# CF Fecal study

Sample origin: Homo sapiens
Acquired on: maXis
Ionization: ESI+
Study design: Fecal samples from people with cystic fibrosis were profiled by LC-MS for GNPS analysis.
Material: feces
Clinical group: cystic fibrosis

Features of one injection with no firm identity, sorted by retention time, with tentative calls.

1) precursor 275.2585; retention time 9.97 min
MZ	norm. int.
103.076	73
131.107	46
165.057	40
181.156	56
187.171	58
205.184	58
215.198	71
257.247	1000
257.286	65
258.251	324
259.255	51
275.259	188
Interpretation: Ion formula C16H35O3+; adduct and structure open. This scan alone may not settle the call.
Peak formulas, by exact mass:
103.076 = C5H11O2+ loss of C11H24O
131.107 = C7H15O2+ loss of C9H20O
257.247 = C16H33O2+ loss of H2O
275.259 = C16H35O3+ (precursor)

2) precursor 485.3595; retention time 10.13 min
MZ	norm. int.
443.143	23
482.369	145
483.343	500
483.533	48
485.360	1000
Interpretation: Best ion formula, uncertain: C29H50NaO4+.

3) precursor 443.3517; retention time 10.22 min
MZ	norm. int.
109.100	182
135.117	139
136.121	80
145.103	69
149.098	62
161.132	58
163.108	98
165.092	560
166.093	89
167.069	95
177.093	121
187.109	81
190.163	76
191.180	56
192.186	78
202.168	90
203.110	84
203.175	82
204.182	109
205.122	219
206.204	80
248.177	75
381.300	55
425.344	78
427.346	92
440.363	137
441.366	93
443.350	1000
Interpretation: Ion formula C29H47O3+; adduct and structure open.
